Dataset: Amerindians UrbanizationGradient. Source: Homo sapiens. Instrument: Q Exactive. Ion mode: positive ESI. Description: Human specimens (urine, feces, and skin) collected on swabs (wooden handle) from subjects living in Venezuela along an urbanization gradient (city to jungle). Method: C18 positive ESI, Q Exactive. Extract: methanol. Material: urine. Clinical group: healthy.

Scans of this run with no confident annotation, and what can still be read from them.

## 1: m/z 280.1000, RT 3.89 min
pk 136.1122 8 [C9H14N+]
pk 153.0548 8 [C8H9O3+]
pk 165.0548 7 [C9H9O3+]
pk 205.1590 6
pk 208.1157 8 [C12H18NS+ loss of C2O3]
pk 234.0950 19 [C13H16NOS+ loss of CH2O2]
pk 237.1123 34
pk 238.1157 11
pk 252.1053 9 [C13H18NO2S+ loss of CO]
pk 280.1001 100 [C14H18NO3S+ precursor]
Result: Composition C14H18NO3S+; not identified further. A better scan would help confirm this. Confidence 0.90.

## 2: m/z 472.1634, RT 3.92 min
pk 73.0287 4 [C3H5O2+]
pk 85.0286 10 [C4H5O2+]
pk 113.0234 5 [C5H5O3+]
pk 182.0999 6 [C10H16NS+]
pk 250.1261 21 [C14H20NOS+]
pk 278.1208 78 [C15H20NO2S+]
pk 279.1239 6
pk 296.1312 100 [C15H22NO3S+]
pk 297.1343 7
pk 472.1639 5 [C21H30NO9S+ precursor]
Result: Ion formula probably C21H30NO9S+. Confidence 0.59.

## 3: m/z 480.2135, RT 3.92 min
pk 120.0810 14 [C8H10N+]
pk 123.0554 17 [C6H7N2O+]
pk 148.0759 100 [C9H10NO+]
pk 255.1140 10 [C15H15N2O2+]
pk 273.1233 44 [C15H17N2O3+]
pk 315.1335 10 [C17H19N2O4+]
pk 330.2061 8
pk 333.1446 78 [C17H21N2O5+]
pk 345.1453 7 [C18H21N2O5+]
pk 347.2337 12
Result: Ion formula probably C26H30N3O6+. Confidence 0.64.

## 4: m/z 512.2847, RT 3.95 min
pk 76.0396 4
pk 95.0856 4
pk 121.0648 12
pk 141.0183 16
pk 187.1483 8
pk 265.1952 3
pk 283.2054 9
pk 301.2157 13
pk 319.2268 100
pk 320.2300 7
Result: Formula candidates: C26H42NO9+ (92% of fragment height). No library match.

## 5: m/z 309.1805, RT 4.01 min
pk 80.0497 8 [C5H6N+]
pk 122.0966 100 [C8H12N+]
pk 132.0809 13 [C9H10N+]
pk 136.1123 56 [C9H14N+]
pk 150.0916 77 [C9H12NO+]
pk 164.1072 42 [C10H14NO+]
pk 178.0865 31 [C10H12NO2+]
pk 192.1020 12 [C11H14NO2+]
pk 235.1807 54 [C14H23N2O+ loss of C2H2O3]
pk 281.1859 29 [C15H25N2O3+ loss of CO]
Result: C16H25N2O4+; most likely C16H24N2O4 as [M+H]+. No structure assigned. Confidence 0.82.

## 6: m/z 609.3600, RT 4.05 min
pk 81.0702 13 [C6H9+]
pk 95.0857 14 [C7H11+]
pk 97.0651 40 [C6H9O+]
pk 109.1015 16 [C8H13+]
pk 141.0184 23 [C6H5O4+]
pk 177.1277 26 [C12H17O+]
pk 379.3004 15 [C27H39O+]
pk 397.3109 46 [C27H41O2+]
pk 415.3216 79 [C27H43O3+]
pk 433.3321 100 [C27H45O4+]
Result: C33H53O10+; most likely C33H52O10 as [M+H]+. No structure assigned. Likely class: Steroids and steroid derivatives. Confidence 0.89.

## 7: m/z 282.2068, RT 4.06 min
pk 67.0548 45 [C5H7+]
pk 76.0397 100 [C2H6NO2+]
pk 81.0702 61 [C6H9+]
pk 95.0858 54 [C7H11+]
pk 109.1014 45 [C8H13+]
pk 123.1171 51 [C9H15+]
pk 133.1013 41 [C10H13+]
pk 136.1123 59 [C9H14N+]
pk 173.0967 37
pk 189.1642 58 [C14H21+ loss of C2H7NO3]
Result: Ion formula probably C16H28NO3+. Confidence 0.66.

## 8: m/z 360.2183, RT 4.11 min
pk 93.0701 14 [C7H9+]
pk 121.1014 20 [C9H13+]
pk 130.0501 12 [C5H8NO3+]
pk 149.0965 100 [C10H13O+]
pk 175.1122 10 [C12H15O+]
pk 187.1121 88 [C13H15O+]
pk 189.1278 14 [C13H17O+]
pk 201.1276 11 [C14H17O+]
pk 257.1902 11 [C18H25O+]
pk 285.1853 15 [C19H25O2+ loss of C2H5NO2]
Result: Ion formula probably C21H30NO4+. Confidence 0.59.

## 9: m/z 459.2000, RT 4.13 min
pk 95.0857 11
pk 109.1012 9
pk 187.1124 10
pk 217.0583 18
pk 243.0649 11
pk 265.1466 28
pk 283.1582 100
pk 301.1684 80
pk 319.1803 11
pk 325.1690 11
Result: Ion formula probably C20H36KO9+. Another ion of the same compound would help confirm this. Much of the strong signal is not assigned to this ion.

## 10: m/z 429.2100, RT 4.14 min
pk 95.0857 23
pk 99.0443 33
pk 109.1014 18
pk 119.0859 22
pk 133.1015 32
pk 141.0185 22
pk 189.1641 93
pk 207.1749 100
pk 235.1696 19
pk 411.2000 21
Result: Mass differences fit H2O to 411.2000. Fragments with one fitting formula: 133.1015 C10H13+, 119.0859 C9H11+, 109.1014 C8H13+, 95.0857 C7H11+. Formula candidates: C21H33O9+ (100% of fragment height); C25H33O4S+ (100% of fragment height). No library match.

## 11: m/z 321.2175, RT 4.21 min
pk 55.0548 2
pk 83.0858 4
pk 122.0966 42 [C8H12N+]
pk 126.0916 6 [C7H12NO+]
pk 136.1123 2
pk 164.1073 6 [C10H14NO+]
pk 196.1335 100 [C11H18NO2+]
pk 197.1369 4
pk 247.1809 7 [C15H23N2O+ loss of C3H6O2]
pk 321.2178 11 [C18H29N2O3+ precursor]
Result: C18H29N2O3+; most likely C18H28N2O3 as [M+H]+. No structure assigned. Confidence 0.86.

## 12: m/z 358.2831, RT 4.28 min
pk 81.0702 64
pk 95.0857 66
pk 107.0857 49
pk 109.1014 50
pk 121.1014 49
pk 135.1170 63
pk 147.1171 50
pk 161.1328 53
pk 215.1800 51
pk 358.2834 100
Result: Fragments with one fitting formula: 161.1328 C12H17+, 147.1171 C11H15+, 135.1170 C10H15+, 121.1014 C9H13+, 109.1014 C8H13+, 107.0857 C8H11+, 95.0857 C7H11+, 81.0702 C6H9+. No formula scored well. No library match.

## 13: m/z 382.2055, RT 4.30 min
pk 79.0546 62 [C6H7+]
pk 91.0544 71 [C7H7+]
pk 93.0701 47 [C7H9+]
pk 105.0701 47 [C8H9+]
pk 117.0701 74 [C9H9+]
pk 122.0272 71 [C3H8NO2S+]
pk 131.0858 80 [C10H11+]
pk 145.1015 59 [C11H13+]
pk 187.1485 100 [C14H19+]
pk 382.2063 70 [C20H32NO4S+ precursor]
Result: C20H32NO4S+; most likely C20H31NO4S as [M+H]+. No structure assigned. Likely class: Carboxylic acids and derivatives. Confidence 0.78.

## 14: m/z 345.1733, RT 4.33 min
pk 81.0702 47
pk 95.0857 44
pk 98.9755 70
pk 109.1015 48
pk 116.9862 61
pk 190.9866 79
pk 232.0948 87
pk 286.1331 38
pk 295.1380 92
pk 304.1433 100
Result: Fragments with one fitting formula: 109.1015 C8H13+, 95.0857 C7H11+, 81.0702 C6H9+. No formula scored well. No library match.

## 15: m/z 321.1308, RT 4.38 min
pk 81.0701 4 [C6H9+]
pk 95.0861 4
pk 121.1018 3
pk 196.1340 4
pk 243.0656 37
pk 244.0691 11
pk 259.1306 5 [C14H20NaO3+ loss of CH2O3]
pk 303.1204 100 [C15H20NaO5+ loss of H2O]
pk 304.1252 7
pk 321.1295 8 [C15H22NaO6+ precursor]
Result: Ion formula probably C15H22NaO6+. Confidence 0.82.

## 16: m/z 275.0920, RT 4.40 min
pk 88.0759 2
pk 106.0865 1
pk 180.1024 1
pk 228.0422 13 [C13H8O4+•]
pk 243.0656 100 [C14H11O4+ loss of CH4O]
pk 244.0689 6
pk 256.2635 1
Result: Ion formula probably C15H15O5+. Confidence 0.73.

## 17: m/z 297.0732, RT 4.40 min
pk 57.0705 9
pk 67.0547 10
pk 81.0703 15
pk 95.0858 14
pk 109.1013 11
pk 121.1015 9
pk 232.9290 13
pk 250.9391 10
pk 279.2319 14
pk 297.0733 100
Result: Ion formula probably C15H14NaO5+.

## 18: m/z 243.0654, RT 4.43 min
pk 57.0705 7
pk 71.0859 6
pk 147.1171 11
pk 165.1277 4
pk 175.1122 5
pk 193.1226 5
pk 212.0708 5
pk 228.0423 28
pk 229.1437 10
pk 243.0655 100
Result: C14H11O4+; most likely C14H10O4 as [M+H]+. No structure assigned.

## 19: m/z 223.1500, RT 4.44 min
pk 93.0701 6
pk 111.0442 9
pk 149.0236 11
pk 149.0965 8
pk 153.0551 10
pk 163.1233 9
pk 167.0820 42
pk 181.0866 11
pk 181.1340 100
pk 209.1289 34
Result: Fragments with one fitting formula: 93.0701 C7H9+. No formula scored well. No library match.

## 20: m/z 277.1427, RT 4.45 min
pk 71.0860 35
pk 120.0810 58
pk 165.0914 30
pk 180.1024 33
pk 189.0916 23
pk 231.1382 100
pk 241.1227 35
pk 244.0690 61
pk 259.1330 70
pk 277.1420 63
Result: Mass differences fit H2O to 259.1330, 2 H2O to 241.1227, CH2O2 to 231.1382. Fragments with one fitting formula: 120.0810 C8H10N+, 71.0860 C5H11+. No formula scored well. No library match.

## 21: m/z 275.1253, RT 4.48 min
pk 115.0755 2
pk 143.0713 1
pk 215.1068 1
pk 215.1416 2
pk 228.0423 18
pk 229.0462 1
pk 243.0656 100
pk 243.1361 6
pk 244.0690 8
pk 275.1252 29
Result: Ion formula probably C14H20NaO4+. Much of the strong signal is not assigned to this ion.

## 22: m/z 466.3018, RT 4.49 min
pk 57.0705 18 [C4H9+]
pk 71.0860 17 [C5H11+]
pk 95.0857 15 [C7H11+]
pk 121.1014 16 [C9H13+]
pk 135.1169 17 [C10H15+]
pk 141.0185 69 [C6H5O4+]
pk 149.1329 17 [C11H17+]
pk 219.2113 41 [C16H27+]
pk 237.2217 67 [C16H29O+]
pk 255.2322 100 [C16H31O2+]
Result: C22H44NO9+; most likely C22H40O9 as [M+NH4]+. No structure assigned. Confidence 0.77.

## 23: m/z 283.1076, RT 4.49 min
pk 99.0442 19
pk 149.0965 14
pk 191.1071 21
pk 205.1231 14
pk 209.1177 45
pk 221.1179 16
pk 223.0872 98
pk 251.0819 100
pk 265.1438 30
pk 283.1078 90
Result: Mass differences fit CH4O to 251.0819, C2H4O2 to 223.0872. No formula scored well. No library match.

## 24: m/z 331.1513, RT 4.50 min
pk 71.0497 2
pk 81.0701 2
pk 95.0857 1
pk 99.0443 100 [C5H7O2+]
pk 100.0475 8
pk 180.1022 4
pk 193.0861 3
pk 203.0316 4 [C9H8NaO4+]
pk 271.1901 3
pk 331.1522 27 [C17H24NaO5+ precursor]
Result: C17H24NaO5+; most likely C17H24O5 as [M+Na]+. No structure assigned. Likely class: Benzene and substituted derivatives. Another ion of the same compound would help confirm this. Confidence 0.89.

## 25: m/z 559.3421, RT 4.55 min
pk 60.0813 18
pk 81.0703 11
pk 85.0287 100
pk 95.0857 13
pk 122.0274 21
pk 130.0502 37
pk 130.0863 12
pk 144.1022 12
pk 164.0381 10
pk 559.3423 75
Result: Fragments with one fitting formula: 130.0502 C5H8NO3+, 95.0857 C7H11+, 85.0287 C4H5O2+, 81.0703 C6H9+, 60.0813 C3H10N+. No formula scored well. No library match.

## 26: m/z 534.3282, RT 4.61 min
pk 76.0397 100 [C2H6NO2+]
pk 81.0702 7 [C6H9+]
pk 83.0858 7 [C6H11+]
pk 95.0857 9 [C7H11+]
pk 121.1014 9 [C9H13+]
pk 135.1171 9 [C10H15+]
pk 141.0184 7 [C6H5O4+]
pk 247.2425 7 [C18H31+]
pk 265.2528 12 [C18H33O+]
pk 340.2855 80 [C20H38NO3+]
Result: C26H48NO10+; most likely C26H47NO10 as [M+H]+. No structure assigned. Likely class: Carboxylic acids and derivatives. Confidence 0.89.
Possible structures for C26H47NO10 [M+H]+ (probability): CCCCCCC(CCCCCCCCCCC(=O)NCC(=O)O)OC1OC(C(=O)O)C(O)C(O)C1O (in silico) 13% | other 87%

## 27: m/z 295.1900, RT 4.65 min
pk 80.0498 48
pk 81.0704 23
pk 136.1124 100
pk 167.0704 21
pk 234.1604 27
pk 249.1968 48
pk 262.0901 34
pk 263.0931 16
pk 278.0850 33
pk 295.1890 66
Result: Ion formula probably C17H27O4+.

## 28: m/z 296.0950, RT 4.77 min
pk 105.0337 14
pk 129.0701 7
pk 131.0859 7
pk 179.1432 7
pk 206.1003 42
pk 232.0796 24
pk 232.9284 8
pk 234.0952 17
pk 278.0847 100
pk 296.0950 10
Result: Mass differences fit H2O to 278.0847, CH2O2 + H2O to 232.0796. Formula candidates: C14H18NO4S+ (80% of fragment height). Top candidate: [M+H]+ of C14H17NO4S. Under C14H18NO4S+: fragment formulas: 278.0847 C14H16NO3S+, 234.0952 C13H16NOS+, 232.0796 C13H14NOS+, 206.1003 C12H16NS+, 131.0859 C10H11+, 129.0701 C10H9+, 105.0337 C7H5O+. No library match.

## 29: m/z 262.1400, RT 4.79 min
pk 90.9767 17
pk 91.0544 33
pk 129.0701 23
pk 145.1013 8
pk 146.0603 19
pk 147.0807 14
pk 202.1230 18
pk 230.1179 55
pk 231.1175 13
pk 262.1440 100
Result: Fragments with one fitting formula: 91.0544 C7H7+. No formula scored well. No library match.

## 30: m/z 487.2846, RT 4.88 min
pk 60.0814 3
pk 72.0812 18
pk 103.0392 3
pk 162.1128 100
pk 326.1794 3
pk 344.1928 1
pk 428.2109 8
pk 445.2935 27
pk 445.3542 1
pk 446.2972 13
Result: Fragments with one fitting formula: 72.0812 C4H10N+. Formula candidates: C24H43N2O6S+ (73% of fragment height). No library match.

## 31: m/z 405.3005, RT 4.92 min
pk 115.0756 11 [C6H11O2+]
pk 145.1015 10 [C11H13+]
pk 159.1172 15 [C12H15+]
pk 213.1643 27 [C16H21+]
pk 227.1439 10
pk 319.2426 12 [C24H31+ loss of CH10O4]
pk 337.2530 17 [C24H33O+ loss of CH8O3]
pk 369.2797 100 [C25H37O2+ loss of 2 H2O]
pk 370.2831 12
pk 387.2904 12 [C25H39O3+ loss of H2O]
Result: [M+H]+ of C25H40O4; probably COC(=O)CCC(C)C1CCC2C3CC(=O)C4CC(O)CCC4(C)C3CCC12C or a near isomer. Confidence 0.82.
Possible structures for C25H40O4 [M+H]+ (probability): COC(=O)CCC(C)C1CCC2C3C(=O)CC4CC(O)CCC4(C)C3CCC12C 24% | COC(=O)CCC(C)C1CCC2C3CC(=O)C4CC(O)CCC4(C)C3CCC12C 8% | other 68%

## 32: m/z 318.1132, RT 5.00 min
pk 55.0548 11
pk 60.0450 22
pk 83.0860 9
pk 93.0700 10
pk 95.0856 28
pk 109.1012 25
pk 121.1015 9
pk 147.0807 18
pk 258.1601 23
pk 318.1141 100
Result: Fragments with one fitting formula: 121.1015 C9H13+, 109.1012 C8H13+, 95.0856 C7H11+, 93.0700 C7H9+, 83.0860 C6H11+, 60.0450 C2H6NO+, 55.0548 C4H7+. No formula scored well. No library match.

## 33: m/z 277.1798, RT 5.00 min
pk 81.0702 73 [C6H9+]
pk 109.0650 46 [C7H9O+]
pk 111.0806 43 [C7H11O+]
pk 141.0912 55 [C8H13O2+]
pk 149.0964 80 [C10H13O+]
pk 208.1158 50
pk 229.1590 58 [C16H21O+ loss of CH4O2]
pk 234.0949 100
pk 247.1696 62 [C16H23O2+ loss of CH2O]
pk 252.1056 53
Result: C17H25O3+; most likely C17H24O3 as [M+H]+. No structure assigned. Confidence 0.78.

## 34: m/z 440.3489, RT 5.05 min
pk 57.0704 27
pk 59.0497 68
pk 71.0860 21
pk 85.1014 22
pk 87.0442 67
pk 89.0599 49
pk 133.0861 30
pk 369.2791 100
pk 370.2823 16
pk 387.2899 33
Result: Fragments with one fitting formula: 89.0599 C4H9O2+, 87.0442 C4H7O2+, 85.1014 C6H13+, 71.0860 C5H11+, 59.0497 C3H7O+, 57.0704 C4H9+. No formula scored well. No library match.
